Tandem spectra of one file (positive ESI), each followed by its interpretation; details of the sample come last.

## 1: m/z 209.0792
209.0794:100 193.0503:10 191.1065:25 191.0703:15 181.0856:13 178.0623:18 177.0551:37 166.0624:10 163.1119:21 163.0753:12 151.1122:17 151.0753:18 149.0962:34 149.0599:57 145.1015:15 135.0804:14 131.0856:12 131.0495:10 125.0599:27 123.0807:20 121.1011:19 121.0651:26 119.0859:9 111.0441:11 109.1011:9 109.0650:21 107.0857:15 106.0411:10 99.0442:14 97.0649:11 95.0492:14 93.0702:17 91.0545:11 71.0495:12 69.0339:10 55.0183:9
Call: Ion C9H14NaO4+, likely [M+Na]+ of C9H14O4; structure open. This ion alone may not settle the call. Confidence 0.72. RT = 1.9 min.
Annotated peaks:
  m/z 209.0794 C9H14NaO4+ (precursor)
  m/z 151.0753 C9H11O2+
  m/z 149.0599 C9H9O2+
  m/z 135.0804 C9H11O+
  m/z 131.0495 C9H7O+
  m/z 125.0599 C7H9O2+
  m/z 123.0807 C8H11O+
  m/z 121.0651 C8H9O+
  m/z 111.0441 C6H7O2+
  m/z 109.0650 C7H9O+
  m/z 107.0857 C8H11+
  m/z 106.0411 C7H6O+•
  m/z 99.0442 C5H7O2+
  m/z 97.0649 C6H9O+
  m/z 95.0492 C6H7O+
  m/z 93.0702 C7H9+
  m/z 91.0545 C7H7+
  m/z 71.0495 C4H7O+
  m/z 69.0339 C4H5O+
  m/z 55.0183 C3H3O+

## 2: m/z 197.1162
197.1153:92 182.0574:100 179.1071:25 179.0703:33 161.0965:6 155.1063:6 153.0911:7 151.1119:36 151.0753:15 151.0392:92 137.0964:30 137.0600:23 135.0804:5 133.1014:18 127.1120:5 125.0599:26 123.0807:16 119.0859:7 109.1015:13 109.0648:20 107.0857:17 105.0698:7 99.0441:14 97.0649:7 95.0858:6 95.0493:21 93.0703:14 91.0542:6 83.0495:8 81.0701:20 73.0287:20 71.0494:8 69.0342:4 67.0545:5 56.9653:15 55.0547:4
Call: Precursor loses H2O to 179.1071, CH2O2 to 151.1119, C2H6O to 151.0753, C2H4O2 to 137.0964. Fragments with one fitting formula: 151.1119 C10H15O+, 137.0964 C9H13O+, 127.1120 C8H15O+, 125.0599 C7H9O2+, 123.0807 C8H11O+, 119.0859 C9H11+, 109.1015 C8H13+, 109.0648 C7H9O+, 107.0857 C8H11+, 105.0698 C8H9+, 99.0441 C5H7O2+, 97.0649 C6H9O+, 95.0858 C7H11+, 95.0493 C6H7O+, 93.0703 C7H9+, 91.0542 C7H7+, 83.0495 C5H7O+, 81.0701 C6H9+, 73.0287 C3H5O2+, 71.0494 C4H7O+, 67.0545 C5H7+. No confident formula. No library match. RT = 2.0 min

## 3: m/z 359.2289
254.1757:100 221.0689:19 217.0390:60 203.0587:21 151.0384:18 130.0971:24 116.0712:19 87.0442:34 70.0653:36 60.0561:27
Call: Tentatively Gln-Val-Leu, CC(C)CC(NC(=O)C(NC(=O)C(N)CCC(N)=O)C(C)C)C(=O)O or a related isomer (C16H30N4O5, [M+H]+). This scan alone may not settle the call. Confidence 0.50. RT = 2.0 min.
Annotated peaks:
  m/z 254.1757 C14H24NO3+
  m/z 151.0384 C8H7O3+
  m/z 130.0971 C5H12N3O+
  m/z 116.0712 C5H10NO2+
  m/z 87.0442 C4H7O2+
  m/z 70.0653 C4H8N+
Chance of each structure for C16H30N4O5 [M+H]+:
  Gln-Val-Leu, CC(C)CC(NC(=O)C(NC(=O)C(N)CCC(N)=O)C(C)C)C(=O)O (30%)
  Gln-Val-Ile, CCC(C)C(NC(=O)C(NC(=O)C(N)CCC(N)=O)C(C)C)C(=O)O (11%)
  something else (59%)

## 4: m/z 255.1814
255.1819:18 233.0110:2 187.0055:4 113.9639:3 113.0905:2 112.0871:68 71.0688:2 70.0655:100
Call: Tentative composition C12H23N4O2+. Confidence 0.64. RT = 2.0 min.
Annotated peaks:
  m/z 255.1819 C12H23N4O2+ (precursor)
  m/z 112.0871 C5H10N3+
  m/z 70.0655 C4H8N+

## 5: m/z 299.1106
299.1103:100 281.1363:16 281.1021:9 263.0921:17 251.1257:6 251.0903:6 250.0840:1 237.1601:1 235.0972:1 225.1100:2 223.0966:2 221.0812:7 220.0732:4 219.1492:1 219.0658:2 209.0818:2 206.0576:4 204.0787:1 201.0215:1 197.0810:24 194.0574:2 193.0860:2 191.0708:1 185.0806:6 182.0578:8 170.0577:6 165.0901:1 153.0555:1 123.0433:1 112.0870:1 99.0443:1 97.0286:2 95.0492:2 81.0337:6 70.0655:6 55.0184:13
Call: Fragments with one fitting formula: 112.0870 C5H10N3+, 99.0443 C5H7O2+, 97.0286 C5H5O2+, 95.0492 C6H7O+, 81.0337 C5H5O+, 70.0655 C4H8N+, 55.0184 C3H3O+. No confident formula. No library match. RT = 2.0 min

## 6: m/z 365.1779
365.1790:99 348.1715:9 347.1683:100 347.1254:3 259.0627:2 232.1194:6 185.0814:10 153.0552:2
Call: Precursor loses H2O to 347.1683. Candidate ion formulas, none certain: C20H29O4S+ (59% of fragment height). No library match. RT = 2.0 min

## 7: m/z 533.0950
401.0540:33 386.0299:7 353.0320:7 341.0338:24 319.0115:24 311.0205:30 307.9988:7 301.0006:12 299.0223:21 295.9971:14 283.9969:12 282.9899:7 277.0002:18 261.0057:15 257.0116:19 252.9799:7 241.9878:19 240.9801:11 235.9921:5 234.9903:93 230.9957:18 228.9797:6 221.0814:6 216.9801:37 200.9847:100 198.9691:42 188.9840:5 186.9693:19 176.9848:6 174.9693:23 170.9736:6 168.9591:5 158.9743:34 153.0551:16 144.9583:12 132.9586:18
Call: Precursor loses C5H8O4 to 401.0540. Fragments with one fitting formula: 153.0551 C8H9O3+. No confident formula. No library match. RT = 2.0 min

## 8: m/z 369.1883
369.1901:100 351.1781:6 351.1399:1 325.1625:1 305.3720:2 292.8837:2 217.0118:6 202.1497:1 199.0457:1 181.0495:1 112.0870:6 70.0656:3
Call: Precursor loses H2O to 351.1781. Fragments with one fitting formula: 112.0870 C5H10N3+, 70.0656 C4H8N+. Candidate ion formulas, none certain: C15H25N6O5+ (58% of fragment height). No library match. RT = 2.1 min

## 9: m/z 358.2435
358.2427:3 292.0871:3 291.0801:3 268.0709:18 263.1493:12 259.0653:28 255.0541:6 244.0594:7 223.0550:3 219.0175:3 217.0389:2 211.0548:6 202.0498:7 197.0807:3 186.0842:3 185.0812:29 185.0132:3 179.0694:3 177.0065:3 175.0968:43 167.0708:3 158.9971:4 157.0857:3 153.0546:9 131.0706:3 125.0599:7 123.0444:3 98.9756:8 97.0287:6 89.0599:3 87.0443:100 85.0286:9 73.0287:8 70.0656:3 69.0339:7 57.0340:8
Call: Fragments with one fitting formula: 125.0599 C7H9O2+, 97.0287 C5H5O2+, 87.0443 C4H7O2+, 85.0286 C4H5O2+, 73.0287 C3H5O2+, 69.0339 C4H5O+, 57.0340 C3H5O+. No confident formula. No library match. RT = 2.1 min

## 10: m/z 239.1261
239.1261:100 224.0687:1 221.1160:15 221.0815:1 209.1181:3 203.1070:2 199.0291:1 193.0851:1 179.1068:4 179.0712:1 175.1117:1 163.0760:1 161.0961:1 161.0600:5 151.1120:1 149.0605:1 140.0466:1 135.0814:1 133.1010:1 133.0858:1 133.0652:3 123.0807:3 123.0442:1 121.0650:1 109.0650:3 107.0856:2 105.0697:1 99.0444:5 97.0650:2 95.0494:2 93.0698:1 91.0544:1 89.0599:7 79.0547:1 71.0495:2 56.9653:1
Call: Ion C11H20NaO4+, likely [M+Na]+ of C11H20O4; structure open. This scan alone may not settle the call. Confidence 0.89. RT = 2.1 min.
Annotated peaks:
  m/z 239.1261 C11H20NaO4+ (precursor)
  m/z 221.1160 C11H18NaO3+
  m/z 179.1068 C11H15O2+
  m/z 161.0961 C11H13O+
  m/z 151.1120 C10H15O+
  m/z 135.0814 C9H11O+
  m/z 133.0652 C9H9O+
  m/z 123.0807 C8H11O+
  m/z 123.0442 C7H7O2+
  m/z 121.0650 C8H9O+
  m/z 109.0650 C7H9O+
  m/z 107.0856 C8H11+
  m/z 105.0697 C8H9+
  m/z 99.0444 C5H7O2+
  m/z 97.0650 C6H9O+
  m/z 95.0494 C6H7O+
  m/z 93.0698 C7H9+
  m/z 91.0544 C7H7+
  m/z 89.0599 C4H9O2+
  m/z 79.0547 C6H7+
  m/z 71.0495 C4H7O+

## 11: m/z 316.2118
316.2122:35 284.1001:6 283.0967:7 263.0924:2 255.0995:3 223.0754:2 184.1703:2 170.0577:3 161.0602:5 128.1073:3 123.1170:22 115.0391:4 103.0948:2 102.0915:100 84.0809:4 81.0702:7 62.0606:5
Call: Ion C16H30NO5+, likely [M+H]+ of C16H29NO5; structure open. Confidence 0.89. RT = 2.1 min.
Annotated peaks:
  m/z 316.2122 C16H30NO5+ (precursor)
  m/z 161.0602 C10H9O2+
  m/z 123.1170 C9H15+
  m/z 115.0391 C5H7O3+
  m/z 102.0915 C5H12NO+
  m/z 81.0702 C6H9+
  m/z 62.0606 C2H8NO+
Chance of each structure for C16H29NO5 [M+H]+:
  COC(=O)CCC(=O)OCCN1C(C)(C)CC(O)CC1(C)C (11%)
  CC1(C)CC(OC(=O)CCCC(=O)O)CC(C)(C)N1CCO (in silico) (3%)
  COC(=O)CCC(=O)OC1CC(C)(C)N(CCO)C(C)(C)C1 (in silico) (3%)
  something else (83%)

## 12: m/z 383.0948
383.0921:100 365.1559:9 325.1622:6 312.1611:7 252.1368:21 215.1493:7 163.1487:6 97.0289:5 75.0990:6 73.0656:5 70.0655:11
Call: Fragments with one fitting formula: 163.1487 C12H19+, 97.0289 C5H5O2+, 73.0656 C4H9O+, 70.0655 C4H8N+. No confident formula. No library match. RT = 2.1 min

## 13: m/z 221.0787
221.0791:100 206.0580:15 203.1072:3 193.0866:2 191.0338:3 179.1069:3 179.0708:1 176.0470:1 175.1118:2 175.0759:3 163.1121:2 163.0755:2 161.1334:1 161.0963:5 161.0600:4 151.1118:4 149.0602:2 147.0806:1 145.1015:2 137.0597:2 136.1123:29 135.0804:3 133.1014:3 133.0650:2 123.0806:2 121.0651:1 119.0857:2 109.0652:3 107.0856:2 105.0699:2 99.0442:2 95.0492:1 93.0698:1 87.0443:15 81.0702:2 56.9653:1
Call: Tentative composition C10H14NaO4+. This scan alone may not settle the call. RT = 2.1 min

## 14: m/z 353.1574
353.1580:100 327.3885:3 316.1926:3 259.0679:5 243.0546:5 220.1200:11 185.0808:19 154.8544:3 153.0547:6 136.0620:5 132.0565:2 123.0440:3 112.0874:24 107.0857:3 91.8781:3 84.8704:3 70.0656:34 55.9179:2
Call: Fragments with one fitting formula: 153.0547 C8H9O3+, 136.0620 C5H6N5+, 107.0857 C8H11+, 70.0656 C4H8N+. Candidate ion formulas, none certain: C14H21N6O5+ (66% of fragment height). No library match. RT = 2.1 min

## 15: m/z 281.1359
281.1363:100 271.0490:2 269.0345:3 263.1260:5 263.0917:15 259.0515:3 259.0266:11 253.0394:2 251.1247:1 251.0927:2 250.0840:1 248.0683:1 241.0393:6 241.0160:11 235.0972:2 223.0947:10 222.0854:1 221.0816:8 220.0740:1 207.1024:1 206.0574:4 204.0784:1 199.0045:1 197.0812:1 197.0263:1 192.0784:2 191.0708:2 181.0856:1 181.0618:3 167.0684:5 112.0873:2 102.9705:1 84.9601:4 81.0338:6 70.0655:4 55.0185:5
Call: Precursor loses H2O to 263.1260. Fragments with one fitting formula: 81.0338 C5H5O+, 70.0655 C4H8N+, 55.0185 C3H3O+. No confident formula. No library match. RT = 2.1 min

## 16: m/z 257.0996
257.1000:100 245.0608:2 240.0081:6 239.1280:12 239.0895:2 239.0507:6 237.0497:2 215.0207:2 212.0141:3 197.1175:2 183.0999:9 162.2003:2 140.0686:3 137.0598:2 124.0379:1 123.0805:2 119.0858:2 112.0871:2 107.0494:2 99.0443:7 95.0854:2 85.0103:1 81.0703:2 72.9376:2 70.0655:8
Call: Precursor loses H2O to 239.0895, C2H2O3 to 183.0999. Fragments with one fitting formula: 119.0858 C9H11+, 112.0871 C5H10N3+, 107.0494 C7H7O+, 99.0443 C5H7O2+, 95.0854 C7H11+, 81.0703 C6H9+, 70.0655 C4H8N+. No confident formula. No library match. RT = 2.1 min

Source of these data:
Acquired on: Q Exactive
Run type: blank
Method: C18 RP-UHPLC Q Exactive positive
Data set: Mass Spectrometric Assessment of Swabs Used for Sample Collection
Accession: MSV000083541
